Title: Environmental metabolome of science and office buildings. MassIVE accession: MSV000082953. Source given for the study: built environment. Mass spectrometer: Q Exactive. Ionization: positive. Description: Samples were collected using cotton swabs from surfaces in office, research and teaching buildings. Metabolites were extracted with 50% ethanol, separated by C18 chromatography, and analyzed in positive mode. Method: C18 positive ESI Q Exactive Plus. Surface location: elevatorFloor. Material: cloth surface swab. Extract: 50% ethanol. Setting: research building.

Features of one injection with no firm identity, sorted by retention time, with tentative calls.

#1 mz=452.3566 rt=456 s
strong (>30%): 57.070 [C4H9+] 71.085 [C5H11+] 85.101 [C6H13+] 89.060 [C4H9O2+] 133.086 [C6H13O3+] 227.200 [C14H27O2+]
medium (5-30%): 81.070 [C6H9+] 83.085 [C6H11+] 87.044 [C4H7O2+] 95.085 [C7H11+] 103.039 [C4H7O3+] 109.101 [C8H13+] 177.112 [C8H17O4+] 195.122 [C8H19O5+] 239.148 [C10H23O6+] 253.128 [C10H21O7+] 349.294 [C19H41O5+] 435.369
Annotation: Best ion formula, uncertain: C23H50NO7+.
Structure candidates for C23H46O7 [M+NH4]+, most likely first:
CCCCCCCCCCCCCOC(=O)COCCOCCOCCOCCO, p=0.10
CCCCCCCCCCCCCOCCOCCOCCOCCOCC(=O)O, p=0.06
C=CCCCCCCCCCOCCOCCOCCOCCOCCOCCO, p=0.04
not listed, p=0.80

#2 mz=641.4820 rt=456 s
strong (>30%): 89.060 [C4H9O2+] 133.086 [C6H13O3+] 255.231 [C16H31O2+]
medium (5-30%): 57.070 [C4H9+] 69.070 [C5H9+] 71.085 [C5H11+] 73.065 [C4H9O+] 81.070 [C6H9+] 83.085 [C6H11+] 85.101 [C6H13+] 87.044 [C4H7O2+] 95.085 [C7H11+] 97.101 [C7H13+] 109.101 [C8H13+] 117.091 [C6H13O2+] 130.086 177.112 [C8H17O4+] 435.325
Annotation: Likely formula C33H68O11 ([M+H]+, ion C33H69O11+). This scan alone may not settle the call.
Structure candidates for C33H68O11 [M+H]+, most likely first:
C13-Alcohol-10-ethoxylate, CCCCCCCCCCCCCOCCOCCOCCOCCOCCOCCOCCOCCOCCOCCO, p=0.11
not listed, p=0.89

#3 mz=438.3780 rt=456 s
strong (>30%): 89.060 133.086 239.148 [C10H23O6+]
medium (5-30%): 57.070 [C4H9+] 71.085 [C5H11+] 85.101 [C6H13+] 151.096 [C6H15O4+] 177.112 421.352 [C23H49O6+]
weak (<5%): 59.049 87.044 90.063 107.070 130.086 134.089 195.123 [C8H19O5+] 240.152 257.247
Annotation: Likely formula C23H48O6 ([M+NH4]+, ion C23H52NO6+).
Structure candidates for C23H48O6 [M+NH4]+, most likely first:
2-[2-[2-[2-(2-tridecoxyethoxy)ethoxy]ethoxy]ethoxy]ethanol, CCCCCCCCCCCCCOCCOCCOCCOCCOCCO, p=0.13
CCCCCCCCCCCC(C)OCCOCCOCCOCCOCCO (in silico), p=0.08
CCCCCCCC(CCCCC)OCCOCCOCCOCCOCCO, p=0.03
not listed, p=0.76

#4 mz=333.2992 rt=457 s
strong (>30%): 89.060 151.096 [C6H15O4+]
medium (5-30%): 57.070 [C4H9+] 71.085 [C5H11+] 85.101 [C6H13+] 91.054 [C7H7+] 107.070 [C4H11O3+] 130.086 133.086 149.096 240.268
weak (<5%): 58.065 81.070 83.085 95.085 109.101 147.080 150.063
Annotation: [M+H]+ of C19H40O4; a weak lead is 2-[2-(2-tridecoxyethoxy)ethoxy]ethanol, CCCCCCCCCCCCCOCCOCCOCCO or something close to it.
Structure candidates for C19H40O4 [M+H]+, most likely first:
2-[2-(2-tridecoxyethoxy)ethoxy]ethanol, CCCCCCCCCCCCCOCCOCCOCCO, p=0.62
2-[2-[2-(11-methyldodecoxy)ethoxy]ethoxy]ethanol, CC(C)CCCCCCCCCCOCCOCCOCCO, p=0.04
not listed, p=0.34

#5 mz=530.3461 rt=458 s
strong (>30%): 133.101 [C10H13+]
medium (5-30%): 57.070 [C4H9+] 85.065 [C5H9O+] 89.060 91.054 [C7H7+] 111.080 [C7H11O+] 127.075 [C7H11O2+] 134.104 149.096 [C10H13O+] 153.091 [C9H13O2+] 171.101 [C9H15O3+] 189.112 [C9H17O4+] 530.352 [precursor]
weak (<5%): 69.070 81.070 [C6H9+] 191.179 [C14H23+] 337.200 [C19H29O5+] 485.288 [C29H41O6+]
Annotation: Likely formula C31H44O6 ([M+NH4]+, ion C31H48NO6+). Likely class: Benzene and substituted derivatives.

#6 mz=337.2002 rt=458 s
strong (>30%): 69.070 [C5H9+] 81.070 [C6H9+] 83.085 [C6H11+] 95.085 [C7H11+] 111.080 [C7H11O+] 133.101 [C10H13+] 149.096 [C10H13O+]
medium (5-30%): 55.054 [C4H7+] 57.070 [C4H9+] 79.054 [C6H7+] 85.065 [C5H9O+] 93.070 [C7H9+] 97.101 [C7H13+] 107.085 [C8H11+] 109.065 [C7H9O+] 153.091 [C9H13O2+] 171.101 [C9H15O3+] 193.122 [C12H17O2+]
Annotation: Likely formula C19H28O5 ([M+H]+, ion C19H29O5+).

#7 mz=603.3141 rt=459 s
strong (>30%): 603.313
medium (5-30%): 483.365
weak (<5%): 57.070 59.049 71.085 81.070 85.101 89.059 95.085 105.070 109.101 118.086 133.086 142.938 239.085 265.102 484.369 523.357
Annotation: Neutral losses: SO3 to 523.357. Fragments with one fitting formula: 133.086 C6H13O3+, 118.086 C5H12NO2+, 109.101 C8H13+, 105.070 C8H9+, 95.085 C7H11+, 89.059 C4H9O2+, 85.101 C6H13+, 81.070 C6H9+, 71.085 C5H11+, 59.049 C3H7O+, 57.070 C4H9+. Often a marker: 89.059 (polyethylene glycol unit); isomers are possible.

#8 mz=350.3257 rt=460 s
strong (>30%): 89.060 151.096 [C6H15O4+]
medium (5-30%): 57.070 [C4H9+] 71.085 [C5H11+] 73.028 [C3H5O2+] 85.101 [C6H13+] 107.070 [C4H11O3+] 130.086 133.086
weak (<5%): 59.049 [C3H7O+] 69.070 73.065 87.044 95.085 131.106 [C7H15O2+] 147.080 257.246 [C16H33O2+] 333.305
Annotation: [M+NH4]+ of C19H40O4; a weak lead is 2-[2-(2-tridecoxyethoxy)ethoxy]ethanol, CCCCCCCCCCCCCOCCOCCOCCO or something close to it.
Structure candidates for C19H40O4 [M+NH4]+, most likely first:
2-[2-(2-tridecoxyethoxy)ethoxy]ethanol, CCCCCCCCCCCCCOCCOCCOCCO, p=0.56
2-[2-[2-(11-methyldodecoxy)ethoxy]ethoxy]ethanol, CC(C)CCCCCCCCCCOCCOCCOCCO, p=0.07
not listed, p=0.37

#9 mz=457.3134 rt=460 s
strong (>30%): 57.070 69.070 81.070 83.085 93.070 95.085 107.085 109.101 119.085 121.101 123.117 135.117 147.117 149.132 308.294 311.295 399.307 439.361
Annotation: Fragments with one fitting formula: 149.132 C11H17+, 147.117 C11H15+, 135.117 C10H15+, 123.117 C9H15+, 121.101 C9H13+, 119.085 C9H11+, 109.101 C8H13+, 107.085 C8H11+, 95.085 C7H11+, 93.070 C7H9+, 83.085 C6H11+, 81.070 C6H9+, 69.070 C5H9+, 57.070 C4H9+.

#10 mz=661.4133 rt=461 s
strong (>30%): 661.413 [precursor]
medium (5-30%): 222.110 [C10H17NNaO3+] 377.204 462.257 [C22H37N3NaO6+] 476.272 [C23H39N3NaO6+] 589.356 [C29H50N4NaO7+]
weak (<5%): 150.052 [C6H9NNaO2+] 263.136 [C12H20N2NaO3+] 277.152 [C13H22N2NaO3+] 335.193 363.188 430.267 [C22H37N3NaO4+] 435.246 449.261 477.275 534.314 [C26H45N3NaO7+] 548.330 [C27H47N3NaO7+] 590.360
Annotation: Likely formula C33H58N4O8 ([M+Na]+, ion C33H58N4NaO8+). Likely class: Peptidomimetics.
Structure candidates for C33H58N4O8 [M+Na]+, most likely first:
Sporidesmolide-I, CC(C)CC1N=C(O)C(C(C)C)N=C(O)C(C(C)C)OC(=O)C(CC(C)C)N(C)C(=O)C(C(C)C)N=C(O)C(C(C)C)OC1=O, p=0.16
CC(C)CC1NC(=O)C(C(C)C)NC(=O)CC(C)COC(=O)C(CC(C)C)N(C)C(=O)C(C(C)C)NC(=O)C(C(C)C)OC1=O, p=0.14
not listed, p=0.70

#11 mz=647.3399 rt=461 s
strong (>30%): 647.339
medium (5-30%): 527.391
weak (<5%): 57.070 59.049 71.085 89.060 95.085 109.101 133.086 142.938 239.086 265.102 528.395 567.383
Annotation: Fragments with one fitting formula: 133.086 C6H13O3+, 95.085 C7H11+, 89.060 C4H9O2+, 71.085 C5H11+, 59.049 C3H7O+.

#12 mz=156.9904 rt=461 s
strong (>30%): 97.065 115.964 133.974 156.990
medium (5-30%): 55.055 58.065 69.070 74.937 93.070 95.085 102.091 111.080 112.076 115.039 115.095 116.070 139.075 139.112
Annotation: Reads as inorganic or metal-containing ion. This scan alone may not settle the call.

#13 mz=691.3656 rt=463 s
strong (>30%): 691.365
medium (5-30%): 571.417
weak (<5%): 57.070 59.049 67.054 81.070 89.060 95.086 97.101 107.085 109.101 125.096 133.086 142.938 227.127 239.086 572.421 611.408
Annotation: Fragments with one fitting formula: 133.086 C6H13O3+, 109.101 C8H13+, 107.085 C8H11+, 97.101 C7H13+, 95.086 C7H11+, 89.060 C4H9O2+, 81.070 C6H9+.

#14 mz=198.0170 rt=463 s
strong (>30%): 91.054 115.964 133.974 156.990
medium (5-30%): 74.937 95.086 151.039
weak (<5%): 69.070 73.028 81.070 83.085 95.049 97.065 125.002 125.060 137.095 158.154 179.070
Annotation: Not annotated.

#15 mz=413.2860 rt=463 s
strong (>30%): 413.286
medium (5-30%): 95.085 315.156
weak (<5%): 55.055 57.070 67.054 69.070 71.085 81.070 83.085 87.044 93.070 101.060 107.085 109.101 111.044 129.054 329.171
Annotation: Fragments with one fitting formula: 129.054 C6H9O3+, 111.044 C6H7O2+, 109.101 C8H13+, 107.085 C8H11+, 101.060 C5H9O2+, 95.085 C7H11+, 93.070 C7H9+, 87.044 C4H7O2+, 83.085 C6H11+, 81.070 C6H9+, 71.085 C5H11+, 69.070 C5H9+, 67.054 C5H7+, 57.070 C4H9+, 55.055 C4H7+.
